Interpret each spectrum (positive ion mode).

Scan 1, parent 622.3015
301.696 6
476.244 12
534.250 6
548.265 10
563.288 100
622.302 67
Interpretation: Precursor loses C6H10O4 to 476.244. Tentative formulas, best first: C35H44NO9+ (score 0.18, explains 67%); C30H49NNaO9S+ (score 0.12, explains 67%); C36H48NO4S2+ (score 0.09, explains 67%). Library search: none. tR 11.6 min.

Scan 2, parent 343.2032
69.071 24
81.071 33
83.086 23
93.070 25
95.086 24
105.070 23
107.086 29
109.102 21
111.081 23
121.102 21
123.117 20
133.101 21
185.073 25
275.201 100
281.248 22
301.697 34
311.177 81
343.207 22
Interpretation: Precursor loses CH4O to 311.177. Low-mass fragments fit 133.101 C10H13+, 123.117 C9H15+, 121.102 C9H13+, 111.081 C7H11O+, 109.102 C8H13+, 107.086 C8H11+, 105.070 C8H9+, 95.086 C7H11+, 93.070 C7H9+. Formula: undetermined. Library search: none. tR 11.2 min.

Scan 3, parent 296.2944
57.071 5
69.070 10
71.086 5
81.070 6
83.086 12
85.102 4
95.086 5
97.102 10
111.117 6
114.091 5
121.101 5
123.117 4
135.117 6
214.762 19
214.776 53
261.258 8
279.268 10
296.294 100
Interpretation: Ion formula C19H38NO+; adduct and structure open. tR 11.9 min.

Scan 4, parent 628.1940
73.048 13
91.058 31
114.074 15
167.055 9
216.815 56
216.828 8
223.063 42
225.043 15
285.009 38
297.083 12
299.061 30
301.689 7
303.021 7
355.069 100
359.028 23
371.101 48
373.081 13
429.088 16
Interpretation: Likely siloxane background ion. tR 11.9 min.

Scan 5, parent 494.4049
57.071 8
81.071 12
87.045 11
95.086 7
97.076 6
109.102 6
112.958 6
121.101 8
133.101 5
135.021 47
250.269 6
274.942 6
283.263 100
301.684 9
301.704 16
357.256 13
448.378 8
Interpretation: Low-mass fragments fit 133.101 C10H13+, 121.101 C9H13+, 109.102 C8H13+, 97.076 C5H9N2+, 87.045 C4H7O2+. Formula: undetermined. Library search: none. tR 11.7 min.

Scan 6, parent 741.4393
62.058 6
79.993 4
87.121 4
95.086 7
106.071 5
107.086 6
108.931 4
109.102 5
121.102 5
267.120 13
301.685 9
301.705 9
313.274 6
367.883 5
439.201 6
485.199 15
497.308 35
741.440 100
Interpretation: Likely formula C37H66O13 ([M+Na]+, ion C37H66NaO13+). A better scan would help confirm this. tR 10.9 min.
Assigned peaks: 95.086 C7H11+; 107.086 C8H11+; 109.102 C8H13+; 121.102 C9H13+; 267.120 C12H20NaO5+; 313.274 C19H37O3+; 485.199 C21H34NaO11+; 497.308 C25H46NaO8+; 741.440 precursor

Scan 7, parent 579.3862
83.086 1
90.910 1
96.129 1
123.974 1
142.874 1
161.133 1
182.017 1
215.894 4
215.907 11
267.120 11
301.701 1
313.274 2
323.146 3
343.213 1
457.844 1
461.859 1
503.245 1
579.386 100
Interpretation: Ion formula C31H56NaO8+; adduct and structure open. This ion alone may not settle the call. tR 11.9 min.

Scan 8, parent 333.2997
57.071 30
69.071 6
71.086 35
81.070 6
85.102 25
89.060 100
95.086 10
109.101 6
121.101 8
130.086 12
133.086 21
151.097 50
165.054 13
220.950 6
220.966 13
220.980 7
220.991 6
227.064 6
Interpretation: Tentatively 2-[2-(2-tridecoxyethoxy)ethoxy]ethanol, CCCCCCCCCCCCCOCCOCCOCCO or a related isomer (C19H40O4, [M+H]+). tR 11.3 min.
Possible structures for C19H40O4 [M+H]+ (probability): 2-[2-(2-tridecoxyethoxy)ethoxy]ethanol, CCCCCCCCCCCCCOCCOCCOCCO: 60%; 2-[2-[2-(11-methyldodecoxy)ethoxy]ethoxy]ethanol, CC(C)CCCCCCCCCCOCCOCCOCCO: 4%; none of these: 36%
Assigned peaks: 57.071 C4H9+; 69.071 C5H9+; 71.086 C5H11+; 81.070 C6H9+; 85.102 C6H13+; 95.086 C7H11+; 109.101 C8H13+; 121.101 C9H13+; 151.097 C6H15O4+

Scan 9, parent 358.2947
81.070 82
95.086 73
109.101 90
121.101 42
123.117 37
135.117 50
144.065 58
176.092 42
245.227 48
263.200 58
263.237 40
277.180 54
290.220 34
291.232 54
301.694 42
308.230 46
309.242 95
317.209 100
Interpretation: Tentative composition C20H40NO4+. tR 10.3 min.
Assigned peaks: 81.070 C6H9+; 95.086 C7H11+; 109.101 C8H13+; 121.101 C9H13+; 123.117 C9H15+; 135.117 C10H15+; 144.065 C6H10NO3+; 176.092 C7H14NO4+; 245.227 C18H29+; 263.237 C18H31O+ (loss of C2H9NO3); 291.232 C19H31O2+ (loss of CH9NO2); 309.242 C19H33O3+ (loss of CH7NO)

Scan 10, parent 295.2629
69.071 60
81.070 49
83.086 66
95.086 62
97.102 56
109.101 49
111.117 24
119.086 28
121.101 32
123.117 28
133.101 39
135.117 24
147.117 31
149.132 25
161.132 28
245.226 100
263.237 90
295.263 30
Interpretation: A weak lead: FA 18:1;O methyl ester, C19H36O3, [M+H-H2O]+. tR 11.1 min.
Assigned peaks: 69.071 C5H9+; 81.070 C6H9+; 83.086 C6H11+; 95.086 C7H11+; 97.102 C7H13+; 109.101 C8H13+; 111.117 C8H15+; 119.086 C9H11+; 121.101 C9H13+; 123.117 C9H15+; 133.101 C10H13+; 135.117 C10H15+; 147.117 C11H15+; 149.132 C11H17+; 161.132 C12H17+; 245.226 C18H29+ (loss of CH6O2); 263.237 C18H31O+ (loss of CH4O); 295.263 precursor

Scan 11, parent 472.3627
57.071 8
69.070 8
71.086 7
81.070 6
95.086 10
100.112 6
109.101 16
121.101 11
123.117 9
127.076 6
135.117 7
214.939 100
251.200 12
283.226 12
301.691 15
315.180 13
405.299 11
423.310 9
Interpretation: Likely formula C26H46O6 ([M+NH4]+, ion C26H50NO6+). Some main peaks are unassigned, so the spectrum may be mixed. tR 10.8 min.

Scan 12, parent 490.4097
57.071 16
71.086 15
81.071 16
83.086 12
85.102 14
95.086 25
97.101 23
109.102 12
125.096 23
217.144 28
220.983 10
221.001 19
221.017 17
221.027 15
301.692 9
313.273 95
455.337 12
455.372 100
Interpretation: Ion formula C27H56NO6+; adduct and structure open. tR 11.8 min.
Assigned peaks: 57.071 C4H9+; 71.086 C5H11+; 81.071 C6H9+; 83.086 C6H11+; 85.102 C6H13+; 95.086 C7H11+; 97.101 C7H13+; 109.102 C8H13+; 125.096 C8H13O+; 217.144 C11H21O4+; 313.273 C19H37O3+

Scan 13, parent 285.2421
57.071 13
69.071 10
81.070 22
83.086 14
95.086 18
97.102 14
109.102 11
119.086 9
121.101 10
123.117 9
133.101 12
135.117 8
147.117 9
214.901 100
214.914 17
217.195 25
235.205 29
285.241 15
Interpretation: Ion formula C17H33O3+; adduct and structure open. tR 11.3 min.
Assigned peaks: 57.071 C4H9+; 69.071 C5H9+; 81.070 C6H9+; 83.086 C6H11+; 95.086 C7H11+; 97.102 C7H13+; 109.102 C8H13+; 119.086 C9H11+; 121.101 C9H13+; 123.117 C9H15+; 133.101 C10H13+; 135.117 C10H15+; 147.117 C11H15+; 217.195 C16H25+ (loss of CH8O3); 235.205 C16H27O+ (loss of CH6O2); 285.241 precursor

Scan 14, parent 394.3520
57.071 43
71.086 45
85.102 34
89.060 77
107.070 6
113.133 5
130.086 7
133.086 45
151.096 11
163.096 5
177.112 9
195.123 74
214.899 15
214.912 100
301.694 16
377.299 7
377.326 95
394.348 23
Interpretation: Likely formula C21H44O5 ([M+NH4]+, ion C21H48NO5+). tR 10.8 min.
Possible structures for C21H44O5 [M+NH4]+ (probability): 2-[2-[2-(2-tridecoxyethoxy)ethoxy]ethoxy]ethanol, CCCCCCCCCCCCCOCCOCCOCCOCCO: 49%; 2-[2-[2-[2-(11-methyldodecoxy)ethoxy]ethoxy]ethoxy]ethanol, CC(C)CCCCCCCCCCOCCOCCOCCOCCO: 6%; none of these: 45%
Assigned peaks: 57.071 C4H9+; 71.086 C5H11+; 85.102 C6H13+; 107.070 C4H11O3+; 113.133 C8H17+; 151.096 C6H15O4+; 163.096 C7H15O4+; 195.123 C8H19O5+; 377.326 C21H45O5+ (loss of NH3)

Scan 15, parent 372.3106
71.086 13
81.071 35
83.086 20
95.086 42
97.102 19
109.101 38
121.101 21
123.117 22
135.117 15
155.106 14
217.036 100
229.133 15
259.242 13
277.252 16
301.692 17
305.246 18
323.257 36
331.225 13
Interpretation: Likely formula C21H38O4 ([M+NH4]+, ion C21H42NO4+). tR 10.6 min.
Assigned peaks: 71.086 C5H11+; 81.071 C6H9+; 83.086 C6H11+; 95.086 C7H11+; 97.102 C7H13+; 109.101 C8H13+; 121.101 C9H13+; 123.117 C9H15+; 135.117 C10H15+; 155.106 C9H15O2+; 259.242 C19H31+; 277.252 C19H33O+ (loss of C2H9NO3)

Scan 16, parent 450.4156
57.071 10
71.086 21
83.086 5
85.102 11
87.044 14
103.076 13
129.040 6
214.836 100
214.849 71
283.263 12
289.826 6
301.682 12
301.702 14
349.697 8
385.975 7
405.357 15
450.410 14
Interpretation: Low-mass fragments fit 103.076 C5H11O2+, 87.044 C4H7O2+, 85.102 C6H13+, 83.086 C6H11+. Formula: undetermined. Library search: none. tR 11.8 min.

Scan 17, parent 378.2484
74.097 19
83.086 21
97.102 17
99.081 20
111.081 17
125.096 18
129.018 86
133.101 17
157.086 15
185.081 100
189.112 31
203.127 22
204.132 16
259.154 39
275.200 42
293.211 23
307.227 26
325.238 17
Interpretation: Tentatively Tributyl citrate, CCCCOC(=O)CC(O)(CC(=O)OCCCC)C(=O)OCCCC (C18H32O7, [M+NH4]+). tR 10.3 min.
Possible structures for C18H32O7 [M+NH4]+ (probability): Tributyl citrate, CCCCOC(=O)CC(O)(CC(=O)OCCCC)C(=O)OCCCC: 61%; tris(2-methylpropyl) 2-hydroxypropane-1,2,3-tricarboxylate, CC(C)COC(=O)CC(O)(CC(=O)OCC(C)C)C(=O)OCC(C)C: 5%; none of these: 34%
Assigned peaks: 83.086 C6H11+; 97.102 C7H13+; 99.081 C6H11O+; 111.081 C7H11O+; 125.096 C8H13O+; 129.018 C5H5O4+; 133.101 C10H13+; 157.086 C8H13O3+; 185.081 C9H13O4+; 189.112 C9H17O4+; 203.127 C10H19O4+; 259.154 C13H23O5+

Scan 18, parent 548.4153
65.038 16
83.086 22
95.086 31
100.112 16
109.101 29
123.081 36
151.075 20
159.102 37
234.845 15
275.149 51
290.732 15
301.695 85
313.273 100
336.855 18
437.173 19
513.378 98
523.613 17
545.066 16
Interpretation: Ion formula C29H58NO8+; adduct and structure open. This ion alone may not settle the call. tR 11.8 min.

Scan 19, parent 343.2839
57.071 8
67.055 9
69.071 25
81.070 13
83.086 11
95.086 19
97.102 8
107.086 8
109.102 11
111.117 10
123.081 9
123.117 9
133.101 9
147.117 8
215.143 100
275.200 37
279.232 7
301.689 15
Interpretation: Likely formula C20H38O4 ([M+H]+, ion C20H39O4+). Some main peaks are unassigned, so the spectrum may be mixed. tR 11.1 min.

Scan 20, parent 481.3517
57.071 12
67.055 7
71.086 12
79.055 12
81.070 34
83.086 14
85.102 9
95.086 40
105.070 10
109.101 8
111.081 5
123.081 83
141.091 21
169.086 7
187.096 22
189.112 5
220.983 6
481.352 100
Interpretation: Tentative composition C28H49O6+. tR 11.6 min.
Assigned peaks: 57.071 C4H9+; 67.055 C5H7+; 71.086 C5H11+; 79.055 C6H7+; 81.070 C6H9+; 83.086 C6H11+; 85.102 C6H13+; 95.086 C7H11+; 105.070 C8H9+; 109.101 C8H13+; 111.081 C7H11O+; 123.081 C8H11O+; 141.091 C8H13O2+; 169.086 C9H13O3+; 187.096 C9H15O4+; 189.112 C9H17O4+; 481.352 precursor

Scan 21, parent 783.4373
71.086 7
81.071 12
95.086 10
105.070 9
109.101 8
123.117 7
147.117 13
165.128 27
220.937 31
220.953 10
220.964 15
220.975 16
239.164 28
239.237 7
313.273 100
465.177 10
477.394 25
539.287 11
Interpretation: Low-mass fragments fit 165.128 C11H17O+, 147.117 C11H15+, 123.117 C9H15+, 109.101 C8H13+, 105.070 C8H9+, 95.086 C7H11+. Formula: undetermined. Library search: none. tR 10.4 min.

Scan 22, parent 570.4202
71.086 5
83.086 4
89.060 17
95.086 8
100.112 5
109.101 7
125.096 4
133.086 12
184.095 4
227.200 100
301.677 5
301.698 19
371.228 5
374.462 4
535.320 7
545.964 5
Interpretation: Likely formula C28H56O10 ([M+NH4]+, ion C28H60NO10+). tR 10.4 min.
Possible structures for C28H56O10 [M+NH4]+ (probability): CCCCCCCCCCCC(=O)OCCOCCOCCOCCOCCOCCOCCOCCO: 38%; none of these: 62%
Assigned peaks: 71.086 C5H11+; 83.086 C6H11+; 89.060 C4H9O2+; 95.086 C7H11+; 109.101 C8H13+; 125.096 C8H13O+; 133.086 C6H13O3+; 227.200 C14H27O2+; 371.228 C16H35O9+

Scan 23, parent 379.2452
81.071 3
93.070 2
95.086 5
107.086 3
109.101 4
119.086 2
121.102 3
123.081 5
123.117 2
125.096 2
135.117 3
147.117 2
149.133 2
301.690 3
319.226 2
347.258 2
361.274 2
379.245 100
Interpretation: Likely formula C20H36O5 ([M+Na]+, ion C20H36NaO5+). tR 10.4 min.
Assigned peaks: 81.071 C6H9+; 93.070 C7H9+; 95.086 C7H11+; 107.086 C8H11+; 109.101 C8H13+; 119.086 C9H11+; 121.102 C9H13+; 123.081 C8H11O+; 123.117 C9H15+; 125.096 C8H13O+; 135.117 C10H15+; 147.117 C11H15+; 149.133 C11H17+; 319.226 C18H32NaO3+ (loss of C2H4O2); 379.245 precursor

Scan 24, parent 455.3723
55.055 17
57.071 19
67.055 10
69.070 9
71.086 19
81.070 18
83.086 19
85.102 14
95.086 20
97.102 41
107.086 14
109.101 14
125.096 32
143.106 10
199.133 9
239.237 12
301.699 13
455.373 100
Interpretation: Tentative composition C27H51O5+. Class: Glycerolipids. tR 11.8 min.
Assigned peaks: 55.055 C4H7+; 57.071 C4H9+; 67.055 C5H7+; 69.070 C5H9+; 71.086 C5H11+; 81.070 C6H9+; 83.086 C6H11+; 85.102 C6H13+; 95.086 C7H11+; 97.102 C7H13+; 107.086 C8H11+; 109.101 C8H13+; 125.096 C8H13O+; 143.106 C8H15O2+; 199.133 C11H19O3+; 239.237 C16H31O+; 455.373 precursor

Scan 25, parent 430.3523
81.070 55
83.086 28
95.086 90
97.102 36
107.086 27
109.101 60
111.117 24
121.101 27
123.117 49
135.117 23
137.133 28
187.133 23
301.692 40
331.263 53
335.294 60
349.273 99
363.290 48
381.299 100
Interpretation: Likely formula C24H44O5 ([M+NH4]+, ion C24H48NO5+). tR 11.3 min.
Assigned peaks: 81.070 C6H9+; 83.086 C6H11+; 95.086 C7H11+; 97.102 C7H13+; 107.086 C8H11+; 109.101 C8H13+; 111.117 C8H15+; 121.101 C9H13+; 123.117 C9H15+; 135.117 C10H15+; 137.133 C10H17+; 187.133 C10H19O3+; 331.263 C22H35O2+ (loss of C2H13NO3); 335.294 C22H39O2+ (loss of C2H9NO3); 349.273 C22H37O3+ (loss of C2H11NO2); 363.290 C23H39O3+ (loss of CH9NO2)

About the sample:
Study organism: Synechococcus and Environmental
MS platform: Q-Exactive HF
Preparation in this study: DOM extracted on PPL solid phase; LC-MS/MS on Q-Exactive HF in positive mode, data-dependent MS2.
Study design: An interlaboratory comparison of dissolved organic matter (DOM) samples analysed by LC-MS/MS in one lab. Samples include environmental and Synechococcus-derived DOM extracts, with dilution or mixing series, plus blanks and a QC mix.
Method: Q-Exactive HF, positive mode, MS2
Title: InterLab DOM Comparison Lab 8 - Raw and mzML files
Tags: InterLab DOM Samples
